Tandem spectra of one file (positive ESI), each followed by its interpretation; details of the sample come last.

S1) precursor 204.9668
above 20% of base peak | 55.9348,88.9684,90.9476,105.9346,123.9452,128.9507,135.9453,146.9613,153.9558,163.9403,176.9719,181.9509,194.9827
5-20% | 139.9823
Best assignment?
Likely inorganic or metal-containing ion. Confidence 0.80. Elutes at 0.2 min.

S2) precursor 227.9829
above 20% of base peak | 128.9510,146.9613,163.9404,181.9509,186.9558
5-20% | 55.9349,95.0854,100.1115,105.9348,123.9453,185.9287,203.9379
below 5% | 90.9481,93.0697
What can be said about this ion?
Likely inorganic or metal-containing ion. Confidence 0.80. Elutes at 0.1 min.

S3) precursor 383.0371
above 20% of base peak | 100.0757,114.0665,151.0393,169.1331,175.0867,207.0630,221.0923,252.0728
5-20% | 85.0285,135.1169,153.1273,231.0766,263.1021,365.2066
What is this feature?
Fragments with one fitting formula: 153.1273 C10H17O+, 135.1169 C10H15+, 114.0665 C4H8N3O+, 100.0757 C5H10NO+, 85.0285 C4H5O2+. Elutes at 0.8 min.

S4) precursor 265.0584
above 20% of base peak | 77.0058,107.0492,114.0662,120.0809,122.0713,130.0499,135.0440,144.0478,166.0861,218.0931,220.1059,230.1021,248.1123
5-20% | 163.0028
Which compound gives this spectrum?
Fragments with one fitting formula: 130.0499 C5H8NO3+, 122.0713 C6H8N3+, 114.0662 C4H8N3O+, 107.0492 C7H7O+. Elutes at 0.5 min.

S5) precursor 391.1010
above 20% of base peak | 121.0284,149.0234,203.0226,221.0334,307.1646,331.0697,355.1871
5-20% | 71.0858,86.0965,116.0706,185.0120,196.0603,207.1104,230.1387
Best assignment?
Fragments with one fitting formula: 116.0706 C5H10NO2+, 86.0965 C5H12N+, 71.0858 C5H11+. Elutes at 0.7 min.

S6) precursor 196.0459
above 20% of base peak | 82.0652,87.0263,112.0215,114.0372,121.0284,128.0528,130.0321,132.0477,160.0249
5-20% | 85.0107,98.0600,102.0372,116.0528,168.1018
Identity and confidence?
Ion C6H14NO2S2+, likely [M+H]+ of C6H13NO2S2; structure open. Confidence 0.81. Elutes at 0.4 min.
Assigned peaks: m/z 82.0652 C5H8N+ | m/z 85.0107 C4H5S+ | m/z 87.0263 C4H7S+ | m/z 98.0600 C5H8NO+ (loss of CH6OS2) | m/z 102.0372 C4H8NS+ (loss of C2H6O2S) | m/z 112.0215 C5H6NS+ (loss of CH8O2S) | m/z 114.0372 C5H8NS+ (loss of CH6O2S) | m/z 116.0528 C5H10NS+ (loss of CH4O2S) | m/z 128.0528 C6H10NS+ (loss of H4O2S) | m/z 130.0321 C5H8NOS+ (loss of CH6OS) | m/z 132.0477 C5H10NOS+ (loss of CH4OS) | m/z 160.0249 C6H10NS2+ (loss of 2 H2O)

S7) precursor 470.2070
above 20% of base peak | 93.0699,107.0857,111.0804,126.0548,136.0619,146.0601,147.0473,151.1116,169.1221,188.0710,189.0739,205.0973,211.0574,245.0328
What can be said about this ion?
Fragments with one fitting formula: 169.1221 C10H17O2+, 151.1116 C10H15O+, 136.0619 C5H6N5+, 126.0548 C6H8NO2+, 111.0804 C7H11O+, 107.0857 C8H11+, 93.0699 C7H9+. Elutes at 0.9 min.

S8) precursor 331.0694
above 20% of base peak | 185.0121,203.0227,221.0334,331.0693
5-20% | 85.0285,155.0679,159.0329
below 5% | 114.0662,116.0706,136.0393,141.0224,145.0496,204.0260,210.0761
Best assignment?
Neutral losses: C6H10O4 to 185.0121. Fragments with one fitting formula: 85.0285 C4H5O2+. Elutes at 0.6 min.

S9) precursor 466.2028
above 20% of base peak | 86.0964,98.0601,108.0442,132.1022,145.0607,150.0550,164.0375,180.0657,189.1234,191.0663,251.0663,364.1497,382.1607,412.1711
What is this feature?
Ion C18H32N3O11+, likely [M+H]+ of C18H31N3O11; structure open. Likely class: Carboxylic acids and derivatives. Confidence 0.79. Elutes at 0.8 min.
Assigned peaks: m/z 86.0964 C5H12N+ | m/z 98.0601 C5H8NO+ | m/z 108.0442 C6H6NO+ | m/z 132.1022 C6H14NO2+ | m/z 145.0607 C5H9N2O3+ | m/z 150.0550 C8H8NO2+ | m/z 180.0657 C9H10NO3+ | m/z 189.1234 C8H17N2O3+ | m/z 191.0663 C6H11N2O5+ | m/z 251.0663 C11H11N2O5+ | m/z 364.1497 C17H22N3O6+ | m/z 382.1607 C17H24N3O7+ (loss of CH8O4) | m/z 412.1711 C18H26N3O8+ (loss of 3 H2O)

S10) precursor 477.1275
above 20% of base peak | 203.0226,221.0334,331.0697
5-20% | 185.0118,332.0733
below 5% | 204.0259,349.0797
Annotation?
Likely metal adduct ion. Confidence 0.73. Elutes at 0.6 min.

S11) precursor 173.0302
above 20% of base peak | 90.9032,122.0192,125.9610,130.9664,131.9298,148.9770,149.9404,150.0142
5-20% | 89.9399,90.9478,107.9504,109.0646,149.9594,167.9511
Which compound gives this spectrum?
Likely inorganic or metal-containing ion. Confidence 0.80. Elutes at 0.2 min.

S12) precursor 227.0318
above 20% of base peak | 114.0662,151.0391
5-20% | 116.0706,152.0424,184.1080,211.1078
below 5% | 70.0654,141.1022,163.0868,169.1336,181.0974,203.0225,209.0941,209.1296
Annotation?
Best ion formula, uncertain: C8H12KO5+. This ion alone may not settle the call. Confidence 0.74. Elutes at 0.7 min.
Assigned peaks: m/z 151.0391 C8H7O3+ (loss of H5KO2)

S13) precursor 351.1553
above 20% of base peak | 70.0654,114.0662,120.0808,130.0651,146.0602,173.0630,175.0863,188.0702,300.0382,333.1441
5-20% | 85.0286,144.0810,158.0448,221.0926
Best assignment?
Best ion formula, uncertain: C17H23N2O6+. Confidence 0.69. Elutes at 1.0 min.
Assigned peaks: m/z 70.0654 C4H8N+ | m/z 85.0286 C4H5O2+ | m/z 120.0808 C8H10N+ | m/z 130.0651 C9H8N+ | m/z 144.0810 C10H10N+ | m/z 146.0602 C9H8NO+ | m/z 158.0448 C6H8NO4+ | m/z 175.0863 C10H11N2O+ | m/z 188.0702 C11H10NO2+ | m/z 221.0926 C11H13N2O3+ | m/z 333.1441 C17H21N2O5+ (loss of H2O)

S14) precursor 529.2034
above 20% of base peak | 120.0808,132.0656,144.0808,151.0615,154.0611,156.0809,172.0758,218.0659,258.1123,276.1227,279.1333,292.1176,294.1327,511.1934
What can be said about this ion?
Neutral losses: H2O to 511.1934. Fragments with one fitting formula: 156.0809 C11H10N+, 154.0611 C6H8N3O2+, 151.0615 C6H7N4O+, 144.0808 C10H10N+, 132.0656 C5H10NO3+, 120.0808 C8H10N+. Candidate ion formulas, none certain: C24H29N6O8+ 0.23. Elutes at 0.5 min.

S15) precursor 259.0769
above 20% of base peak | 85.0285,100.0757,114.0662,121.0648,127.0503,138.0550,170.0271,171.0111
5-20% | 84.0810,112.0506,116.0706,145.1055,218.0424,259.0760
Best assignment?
Fragments with one fitting formula: 121.0648 C8H9O+. Elutes at 0.5 min.

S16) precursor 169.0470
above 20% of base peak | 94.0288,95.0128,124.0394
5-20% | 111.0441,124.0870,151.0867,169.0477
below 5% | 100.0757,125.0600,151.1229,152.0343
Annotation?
[M+Na]+ of C6H10O4, probably adipic acid, O=C(O)CCCCC(=O)O. Likely class: Fatty Acyls. This ion alone may not settle the call. Confidence 0.77. Elutes at 0.6 min.
Assigned peaks: m/z 95.0128 C5H3O2+ (loss of CH7NaO2) | m/z 111.0441 C6H7O2+ (loss of H3NaO2) | m/z 169.0477 precursor

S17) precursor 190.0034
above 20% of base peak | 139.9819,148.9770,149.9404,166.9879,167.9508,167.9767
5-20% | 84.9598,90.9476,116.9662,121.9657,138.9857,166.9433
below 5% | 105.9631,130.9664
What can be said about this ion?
Likely inorganic or metal-containing ion. Confidence 0.80. Elutes at 0.1 min.

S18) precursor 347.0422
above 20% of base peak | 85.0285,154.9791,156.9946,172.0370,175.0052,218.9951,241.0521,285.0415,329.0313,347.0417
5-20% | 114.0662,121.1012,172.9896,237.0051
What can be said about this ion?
Likely metal adduct ion. Confidence 0.59. Elutes at 0.7 min.

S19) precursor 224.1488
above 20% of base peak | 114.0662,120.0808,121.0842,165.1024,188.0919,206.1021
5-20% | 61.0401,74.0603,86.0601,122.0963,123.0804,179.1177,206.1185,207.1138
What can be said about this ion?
Fragments with one fitting formula: 165.1024 C9H13N2O+, 114.0662 C4H8N3O+, 74.0603 C3H8NO+. Elutes at 0.6 min.

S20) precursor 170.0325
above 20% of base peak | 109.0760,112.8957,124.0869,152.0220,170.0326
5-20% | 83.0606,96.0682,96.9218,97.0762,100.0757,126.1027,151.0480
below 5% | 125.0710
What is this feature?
Composition C4H9KN3O2+; not identified further. This ion alone may not settle the call. Much of the strong signal is not assigned to this ion. Elutes at 0.3 min.

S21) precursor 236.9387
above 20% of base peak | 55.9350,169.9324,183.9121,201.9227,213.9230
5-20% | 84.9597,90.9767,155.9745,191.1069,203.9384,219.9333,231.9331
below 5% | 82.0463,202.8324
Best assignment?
Likely inorganic or metal-containing ion. Confidence 0.80. Elutes at 0.1 min.

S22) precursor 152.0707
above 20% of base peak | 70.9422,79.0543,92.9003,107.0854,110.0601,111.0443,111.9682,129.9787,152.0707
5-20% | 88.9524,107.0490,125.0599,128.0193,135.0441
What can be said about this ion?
Ion C8H10NO2+, likely [M+H]+ of C8H9NO2; structure open. Elutes at 0.2 min.

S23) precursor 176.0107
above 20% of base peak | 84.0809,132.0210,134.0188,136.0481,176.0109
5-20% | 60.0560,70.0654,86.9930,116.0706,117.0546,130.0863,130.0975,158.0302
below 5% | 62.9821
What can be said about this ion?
Best ion formula, uncertain: C7H7KNO2+. This ion alone may not settle the call. Much of the strong signal is not assigned to this ion. Elutes at 0.3 min.

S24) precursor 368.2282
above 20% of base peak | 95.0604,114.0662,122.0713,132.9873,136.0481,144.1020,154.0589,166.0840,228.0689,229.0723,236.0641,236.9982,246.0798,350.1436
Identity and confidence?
Fragments with one fitting formula: 144.1020 C7H14NO2+, 122.0713 C6H8N3+, 114.0662 C4H8N3O+, 95.0604 C5H7N2+. Elutes at 0.3 min.

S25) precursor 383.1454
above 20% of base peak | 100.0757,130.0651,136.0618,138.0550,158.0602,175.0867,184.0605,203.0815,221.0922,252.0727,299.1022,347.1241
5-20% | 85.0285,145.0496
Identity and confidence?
Best ion formula, uncertain: C17H23N2O8+. Confidence 0.61. Elutes at 0.5 min.
Assigned peaks: m/z 85.0285 C4H5O2+ | m/z 100.0757 C5H10NO+ | m/z 130.0651 C9H8N+ | m/z 138.0550 C7H8NO2+ | m/z 145.0496 C6H9O4+ | m/z 158.0602 C10H8NO+ | m/z 175.0867 C10H11N2O+ | m/z 184.0605 C8H10NO4+ | m/z 203.0815 C11H11N2O2+ | m/z 221.0922 C11H13N2O3+ | m/z 299.1022 C16H15N2O4+ (loss of CH8O4) | m/z 347.1241 C17H19N2O6+ (loss of 2 H2O)

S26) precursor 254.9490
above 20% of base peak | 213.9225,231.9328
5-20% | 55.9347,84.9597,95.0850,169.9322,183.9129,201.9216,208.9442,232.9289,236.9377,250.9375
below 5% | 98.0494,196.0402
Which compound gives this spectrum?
Likely inorganic or metal-containing ion. Confidence 0.80. Elutes at 0.1 min.

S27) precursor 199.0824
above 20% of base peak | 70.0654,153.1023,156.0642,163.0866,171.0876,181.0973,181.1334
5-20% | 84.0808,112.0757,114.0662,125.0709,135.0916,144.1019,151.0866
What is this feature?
Ion C7H11N4O3+, likely [M+H]+ of C7H10N4O3; structure open. Confidence 0.84. Elutes at 0.4 min.
Chance of each structure for C7H10N4O3 [M+H]+: 0.10 6-Amino-5-formamido-1,3-dimethyluracil, Cn1c(N)c(NC=O)c(=O)n(C)c1=O | 0.06 6-Amino-5-(N-methylformylamino)-1-methyluracil, CN(C=O)c1c(N)n(C)c(=O)[nH]c1=O | 0.84 none of these
Assigned peaks: m/z 70.0654 C4H8N+ | m/z 84.0808 C5H10N+ | m/z 112.0757 C6H10NO+ (loss of CHN3O2) | m/z 114.0662 C4H8N3O+ (loss of C3H3NO2) | m/z 125.0709 C6H9N2O+ (loss of CH2N2O2) | m/z 156.0642 C5H8N4O2+• | m/z 171.0876 C6H11N4O2+ (loss of CO)

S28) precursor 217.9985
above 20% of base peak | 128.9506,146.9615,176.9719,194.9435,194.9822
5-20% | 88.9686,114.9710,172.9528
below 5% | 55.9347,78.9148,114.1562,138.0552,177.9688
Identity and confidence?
Likely inorganic or metal-containing ion. Confidence 0.80. Elutes at 0.1 min.

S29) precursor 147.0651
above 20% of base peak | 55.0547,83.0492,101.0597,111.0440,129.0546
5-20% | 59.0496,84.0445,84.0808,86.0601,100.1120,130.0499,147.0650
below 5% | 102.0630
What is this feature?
[M+H]+ of C6H10O4, probably adipic acid, O=C(O)CCCCC(=O)O. Likely class: Fatty Acyls. Confidence 0.81. Elutes at 0.6 min.
Chance of each structure for C6H10O4 [M+H]+: 0.81 adipic acid, O=C(O)CCCCC(=O)O | 0.19 none of these
Assigned peaks: m/z 55.0547 C4H7+ (loss of C2H4O4) | m/z 59.0496 C3H7O+ (loss of C3H4O3) | m/z 83.0492 C5H7O+ (loss of CH2O2 + H2O) | m/z 101.0597 C5H9O2+ (loss of CH2O2) | m/z 111.0440 C6H7O2+ (loss of 2 H2O) | m/z 129.0546 C6H9O3+ (loss of H2O) | m/z 147.0650 precursor

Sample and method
Sample origin: Homo sapiens
Mass spectrometer: Q Exactive
Material: urine
Method: C18 RP-UHPLC, positive mode, Q Exactive
Dataset: IIN - Seed Urine Data
